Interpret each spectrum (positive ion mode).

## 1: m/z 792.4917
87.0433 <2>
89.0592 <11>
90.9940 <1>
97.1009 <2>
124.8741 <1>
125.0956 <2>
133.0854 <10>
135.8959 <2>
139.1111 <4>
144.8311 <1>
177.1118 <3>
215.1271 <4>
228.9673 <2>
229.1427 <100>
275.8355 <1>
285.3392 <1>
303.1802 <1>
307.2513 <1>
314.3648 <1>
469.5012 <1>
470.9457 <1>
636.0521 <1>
Likely formula C36H70O17 ([M+NH4]+, ion C36H74NO17+). (p = 0.87). Retention 13.4 min.
Fragment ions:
- 89.0592: C4H9O2+
- 133.0854: C6H13O3+
- 215.1271: C11H19O4+
- 229.1427: C12H21O4+
Chance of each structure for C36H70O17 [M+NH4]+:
- COC(=O)CCCCCCCC(=O)OCCOCCOCCOCCOCCOCCOCCOCCOCCOCCOCCOCCOCCO (in silico) (13%)
- O=C(O)CCCCCCCCC(=O)OCCOCCOCCOCCOCCOCCOCCOCCOCCOCCOCCOCCOCCO (in silico) (3%)
- other (84%)

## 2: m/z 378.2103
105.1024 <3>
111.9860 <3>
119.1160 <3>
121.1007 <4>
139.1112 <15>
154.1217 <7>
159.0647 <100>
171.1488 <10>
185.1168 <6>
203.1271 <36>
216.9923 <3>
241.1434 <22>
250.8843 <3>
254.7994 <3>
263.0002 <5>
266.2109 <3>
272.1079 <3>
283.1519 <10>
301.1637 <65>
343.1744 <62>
Tentative composition C17H32NO8+. Retention 13.5 min.
Fragment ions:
- 139.1112: C9H15O+
- 154.1217: C9H16NO+
- 159.0647: C7H11O4+
- 185.1168: C10H17O3+
- 203.1271: C10H19O4+
- 241.1434: C13H21O4+
- 301.1637: C15H25O6+
- 343.1744: C17H27O7+

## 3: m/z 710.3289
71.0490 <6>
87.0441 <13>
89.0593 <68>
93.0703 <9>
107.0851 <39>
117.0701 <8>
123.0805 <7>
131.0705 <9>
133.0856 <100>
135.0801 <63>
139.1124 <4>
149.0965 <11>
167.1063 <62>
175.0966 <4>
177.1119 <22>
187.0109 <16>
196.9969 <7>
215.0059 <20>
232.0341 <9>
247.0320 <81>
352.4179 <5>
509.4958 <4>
Small ions: 167.1063 C10H15O2+, 135.0801 C9H11O+, 133.0856 C6H13O3+, 123.0805 C8H11O+, 107.0851 C8H11+, 89.0593 C4H9O2+, 87.0441 C4H7O2+, 71.0490 C4H7O+. Possible markers: 133.0856 (polyethylene glycol unit), 89.0593 (polyethylene glycol unit). Retention 13.5 min.

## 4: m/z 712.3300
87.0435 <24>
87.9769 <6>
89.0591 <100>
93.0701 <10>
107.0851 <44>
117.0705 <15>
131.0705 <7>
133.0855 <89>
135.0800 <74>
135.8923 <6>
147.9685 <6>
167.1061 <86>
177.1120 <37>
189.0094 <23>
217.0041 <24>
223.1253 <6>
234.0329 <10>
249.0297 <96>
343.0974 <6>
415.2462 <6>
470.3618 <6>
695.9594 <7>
Small ions: 135.0800 C9H11O+, 133.0855 C6H13O3+, 107.0851 C8H11+, 93.0701 C7H9+, 89.0591 C4H9O2+, 87.0435 C4H7O2+. Possible markers: 133.0855 (polyethylene glycol unit), 89.0591 (polyethylene glycol unit). Retention 13.5 min.

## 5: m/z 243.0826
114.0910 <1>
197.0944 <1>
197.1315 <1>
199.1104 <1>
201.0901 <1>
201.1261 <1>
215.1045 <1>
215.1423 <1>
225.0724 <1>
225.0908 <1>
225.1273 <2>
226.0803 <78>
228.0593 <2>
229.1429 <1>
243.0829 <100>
Likely formula C15H14OS ([M+H]+, ion C15H15OS+). (p = 0.89). Retention 13.5 min.
Fragment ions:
- 226.0803: C15H14S+•
- 243.0829: C15H15OS+ precursor
Chance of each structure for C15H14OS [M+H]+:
- 9,9-dimethylthioxanthene 10-oxide, CC1(C)c2ccccc2S(=O)c2ccccc21 (10%)
- 2,7-dimethyl-9H-thioxanthene 10-oxide, Cc1ccc2c(c1)Cc1cc(C)ccc1S2=O (7%)
- 2-ethyl-8-methyldibenzothiophene 5-oxide, CCc1ccc2c(c1)-c1cc(C)ccc1S2=O (4%)
- 1,2-dimethyl-9H-thioxanthene 10-oxide, Cc1ccc2c(c1C)Cc1ccccc1S2=O (4%)
- other (75%)

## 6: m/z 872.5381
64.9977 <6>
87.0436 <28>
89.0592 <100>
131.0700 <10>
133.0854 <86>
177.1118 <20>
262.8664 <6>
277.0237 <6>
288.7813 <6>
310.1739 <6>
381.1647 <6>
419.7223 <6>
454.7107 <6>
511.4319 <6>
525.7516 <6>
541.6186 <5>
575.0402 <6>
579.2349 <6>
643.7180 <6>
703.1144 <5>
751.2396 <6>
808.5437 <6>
Small ions: 133.0854 C6H13O3+, 131.0700 C6H11O3+, 89.0592 C4H9O2+, 87.0436 C4H7O2+. Possible markers: 133.0854 (polyethylene glycol unit), 89.0592 (polyethylene glycol unit). Retention 13.5 min.

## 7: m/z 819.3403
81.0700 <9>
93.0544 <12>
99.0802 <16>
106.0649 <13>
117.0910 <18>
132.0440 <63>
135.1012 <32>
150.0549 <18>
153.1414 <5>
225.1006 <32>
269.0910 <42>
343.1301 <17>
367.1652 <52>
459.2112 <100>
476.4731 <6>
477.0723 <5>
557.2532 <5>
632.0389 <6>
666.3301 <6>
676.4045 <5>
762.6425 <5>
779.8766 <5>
Small ions: 135.1012 C6H15O3+, 117.0910 C6H13O2+, 106.0649 C7H8N+, 99.0802 C6H11O+, 93.0544 C3H9O3+, 81.0700 C6H9+. Retention 13.6 min.

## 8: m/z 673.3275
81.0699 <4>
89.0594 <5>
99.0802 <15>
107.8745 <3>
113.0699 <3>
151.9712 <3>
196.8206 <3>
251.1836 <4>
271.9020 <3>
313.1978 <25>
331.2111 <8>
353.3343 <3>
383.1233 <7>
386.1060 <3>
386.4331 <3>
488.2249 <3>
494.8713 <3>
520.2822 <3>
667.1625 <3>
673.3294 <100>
Small ions: 99.0802 C6H11O+, 89.0594 C4H9O2+, 81.0699 C6H9+. Possible markers: 89.0594 (polyethylene glycol unit). Retention 13.6 min.

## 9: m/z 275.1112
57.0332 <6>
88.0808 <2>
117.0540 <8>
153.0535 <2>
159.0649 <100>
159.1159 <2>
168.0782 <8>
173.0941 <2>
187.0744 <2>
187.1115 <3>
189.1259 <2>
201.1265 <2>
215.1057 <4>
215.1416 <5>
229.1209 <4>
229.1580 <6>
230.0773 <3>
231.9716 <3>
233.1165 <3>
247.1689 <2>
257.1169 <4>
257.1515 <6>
Tentative composition C12H19O7+. (p = 0.57). Retention 13.9 min.
Fragment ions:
- 57.0332: C3H5O+
- 117.0540: C5H9O3+
- 159.0649: C7H11O4+
Chance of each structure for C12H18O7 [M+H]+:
- 2,3-diacetyloxypropyl 4-oxopentanoate, CC(=O)CCC(=O)OCC(COC(C)=O)OC(C)=O (9%)
- CC(=O)CCC(=O)OC(COC(C)=O)COC(C)=O (in silico) (8%)
- other (83%)

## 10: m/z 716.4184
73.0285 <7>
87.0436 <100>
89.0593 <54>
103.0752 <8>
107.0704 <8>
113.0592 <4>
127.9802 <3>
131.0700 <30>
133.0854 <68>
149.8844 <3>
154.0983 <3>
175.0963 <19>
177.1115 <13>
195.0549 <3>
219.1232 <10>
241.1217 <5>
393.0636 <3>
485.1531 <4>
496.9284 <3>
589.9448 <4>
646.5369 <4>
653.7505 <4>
Formula candidates: C36H62NO13+, score 0.67. If right, neutral C36H58O13, [M+NH4]+. If C36H62NO13+: fragment formulas: 241.1217 C16H17O2+, 177.1115 C8H17O4+, 175.0963 C8H15O4+, 133.0854 C6H13O3+, 131.0700 C6H11O3+, 113.0592 C6H9O2+, 107.0704 C4H11O3+, 103.0752 C5H11O2+, 89.0593 C4H9O2+, 87.0436 C4H7O2+, 73.0285 C3H5O2+. Retention 14.3 min.

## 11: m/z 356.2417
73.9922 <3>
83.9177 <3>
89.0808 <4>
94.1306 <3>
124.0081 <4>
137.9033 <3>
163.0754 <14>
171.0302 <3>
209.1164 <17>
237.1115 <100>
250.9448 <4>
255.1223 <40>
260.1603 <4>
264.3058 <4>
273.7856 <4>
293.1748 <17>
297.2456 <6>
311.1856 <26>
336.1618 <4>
Tentative composition C19H34NO5+. This spectrum alone may not be enough to confirm it. Retention 14.4 min.

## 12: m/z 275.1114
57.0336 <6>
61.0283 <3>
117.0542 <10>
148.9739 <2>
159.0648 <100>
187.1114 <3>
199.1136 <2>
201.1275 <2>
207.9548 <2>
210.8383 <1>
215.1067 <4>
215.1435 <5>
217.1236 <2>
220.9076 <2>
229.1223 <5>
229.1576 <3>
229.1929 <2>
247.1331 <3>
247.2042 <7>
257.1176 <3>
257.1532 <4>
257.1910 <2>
Tentative composition C12H19O7+. (p = 0.57). Retention 14.4 min.
Fragment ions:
- 57.0336: C3H5O+
- 117.0542: C5H9O3+
- 159.0648: C7H11O4+
Chance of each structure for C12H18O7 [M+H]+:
- 2,3-diacetyloxypropyl 4-oxopentanoate, CC(=O)CCC(=O)OCC(COC(C)=O)OC(C)=O (9%)
- CC(=O)CCC(=O)OC(COC(C)=O)COC(C)=O (in silico) (8%)
- other (83%)

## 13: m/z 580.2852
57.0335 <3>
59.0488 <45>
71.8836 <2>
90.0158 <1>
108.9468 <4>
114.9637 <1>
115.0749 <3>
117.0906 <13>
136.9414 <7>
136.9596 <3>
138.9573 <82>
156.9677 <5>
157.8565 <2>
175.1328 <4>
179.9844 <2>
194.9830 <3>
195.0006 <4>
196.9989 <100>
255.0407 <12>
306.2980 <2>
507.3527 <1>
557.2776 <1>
Small ions: 117.0906 C6H13O2+, 59.0488 C3H7O+. Formula candidates: C26H47NO11P+, score 0.42. Retention 14.4 min.

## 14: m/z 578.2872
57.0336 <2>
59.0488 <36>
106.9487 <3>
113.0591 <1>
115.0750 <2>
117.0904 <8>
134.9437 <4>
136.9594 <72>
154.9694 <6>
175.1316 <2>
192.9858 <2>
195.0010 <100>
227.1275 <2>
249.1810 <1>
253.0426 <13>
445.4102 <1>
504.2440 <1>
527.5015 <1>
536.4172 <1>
Small ions: 117.0904 C6H13O2+, 59.0488 C3H7O+. Retention 14.4 min.

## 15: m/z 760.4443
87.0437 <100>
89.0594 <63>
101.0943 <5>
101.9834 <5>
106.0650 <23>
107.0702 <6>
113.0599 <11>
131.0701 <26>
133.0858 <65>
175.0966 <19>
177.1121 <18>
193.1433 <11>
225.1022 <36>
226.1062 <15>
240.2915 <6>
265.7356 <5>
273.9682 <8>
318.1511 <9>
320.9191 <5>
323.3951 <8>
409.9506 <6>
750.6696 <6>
Small ions: 133.0858 C6H13O3+, 131.0701 C6H11O3+, 113.0599 C6H9O2+, 106.0650 C7H8N+, 89.0594 C4H9O2+, 87.0437 C4H7O2+. Possible markers: 133.0858 (polyethylene glycol unit), 89.0594 (polyethylene glycol unit). Retention 14.4 min.

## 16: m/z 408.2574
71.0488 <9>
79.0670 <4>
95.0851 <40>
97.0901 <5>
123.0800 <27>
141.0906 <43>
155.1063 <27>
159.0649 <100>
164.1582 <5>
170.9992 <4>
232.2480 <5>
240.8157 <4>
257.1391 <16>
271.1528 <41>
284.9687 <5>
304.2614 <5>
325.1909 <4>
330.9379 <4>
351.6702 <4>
Formula candidates: C19H38NO8+, score 0.67. If right, neutral C19H34O8, [M+NH4]+. If C19H38NO8+: main product ions: 159.0649 C7H11O4+, 155.1063 C9H15O2+, 141.0906 C8H13O2+, 123.0800 C8H11O+, 95.0851 C7H11+, 71.0488 C4H7O+. Retention 14.5 min.

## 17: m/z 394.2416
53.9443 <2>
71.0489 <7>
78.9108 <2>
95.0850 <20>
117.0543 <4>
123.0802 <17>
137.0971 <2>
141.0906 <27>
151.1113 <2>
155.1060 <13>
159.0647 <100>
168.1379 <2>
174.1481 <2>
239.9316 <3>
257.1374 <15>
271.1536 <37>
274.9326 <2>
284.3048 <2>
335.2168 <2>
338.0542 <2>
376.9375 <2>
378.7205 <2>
Small ions: 159.0647 C7H11O4+, 155.1060 C9H15O2+, 141.0906 C8H13O2+, 123.0802 C8H11O+, 95.0850 C7H11+, 71.0489 C4H7O+. Formula candidates: C18H36NO8+, score 0.46. Retention 14.6 min.

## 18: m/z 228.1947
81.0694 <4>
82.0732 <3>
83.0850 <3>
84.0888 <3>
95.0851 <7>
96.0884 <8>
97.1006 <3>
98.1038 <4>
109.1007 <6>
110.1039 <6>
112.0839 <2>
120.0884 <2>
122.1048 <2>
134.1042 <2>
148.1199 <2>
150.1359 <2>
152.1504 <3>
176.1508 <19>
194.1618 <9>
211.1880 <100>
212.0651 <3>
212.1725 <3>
Tentative composition C13H26NO2+. Much of the strong signal is not assigned to this ion. Retention 14.7 min.

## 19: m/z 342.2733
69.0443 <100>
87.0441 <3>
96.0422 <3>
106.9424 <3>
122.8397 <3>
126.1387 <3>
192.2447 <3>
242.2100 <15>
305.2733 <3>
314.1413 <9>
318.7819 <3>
Small ions: 69.0443 C3H5N2+. Formula candidates: C18H36N3O3+, score 0.50. Retention 14.7 min.

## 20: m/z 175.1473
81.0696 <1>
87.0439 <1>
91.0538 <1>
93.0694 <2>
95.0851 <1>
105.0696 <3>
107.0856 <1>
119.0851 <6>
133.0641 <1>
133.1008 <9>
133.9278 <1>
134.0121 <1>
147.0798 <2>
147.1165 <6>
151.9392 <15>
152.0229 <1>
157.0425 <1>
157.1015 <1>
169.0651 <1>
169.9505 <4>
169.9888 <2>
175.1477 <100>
Composition C13H19+; not identified further. (p = 1.00). Retention 14.7 min.
Fragment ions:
- 81.0696: C6H9+
- 91.0538: C7H7+
- 93.0694: C7H9+
- 95.0851: C7H11+
- 105.0696: C8H9+
- 107.0856: C8H11+
- 119.0851: C9H11+
- 133.1008: C10H13+
- 147.1165: C11H15+
- 175.1477: C13H19+ precursor

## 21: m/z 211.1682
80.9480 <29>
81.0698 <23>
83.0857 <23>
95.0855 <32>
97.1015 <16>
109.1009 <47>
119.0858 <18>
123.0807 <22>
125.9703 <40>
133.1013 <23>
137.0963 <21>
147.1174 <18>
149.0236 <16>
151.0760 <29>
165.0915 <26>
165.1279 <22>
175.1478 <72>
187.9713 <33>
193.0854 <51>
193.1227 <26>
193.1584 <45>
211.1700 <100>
Composition C13H23O2+; not identified further. Retention 14.7 min.

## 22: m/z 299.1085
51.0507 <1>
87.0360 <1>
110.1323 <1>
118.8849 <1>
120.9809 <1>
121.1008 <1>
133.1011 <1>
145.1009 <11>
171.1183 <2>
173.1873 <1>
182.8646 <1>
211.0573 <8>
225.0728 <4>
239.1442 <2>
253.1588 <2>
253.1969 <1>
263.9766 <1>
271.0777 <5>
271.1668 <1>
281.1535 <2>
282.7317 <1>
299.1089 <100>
Tentatively Triethyl citrate, CCOC(=O)CC(O)(CC(=O)OCC)C(=O)OCC (C12H20O7, [M+Na]+). Class: Carboxylic acids and derivatives. (p = 0.58). Retention 14.8 min.
Fragment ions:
- 121.1008: C9H13+
- 133.1011: C10H13+
- 145.1009: C11H13+
- 211.0573: C8H12NaO5+
- 225.0728: C9H14NaO5+
- 271.0777: C10H16NaO7+
- 299.1089: C12H20NaO7+ precursor
Chance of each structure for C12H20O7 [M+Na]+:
- Triethyl citrate, CCOC(=O)CC(O)(CC(=O)OCC)C(=O)OCC (58%)
- other (42%)

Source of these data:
Mass spectrometer: LTQ Orbitrap Elite
Study design: Bulk seawater dissolved organic matter from a diatom bloom time series (SeaScape2019 Bloom 1+2) was profiled by non-targeted metabolomics. Samples were collected on successive days, with blanks and QC runs.
Run type: blank
Project: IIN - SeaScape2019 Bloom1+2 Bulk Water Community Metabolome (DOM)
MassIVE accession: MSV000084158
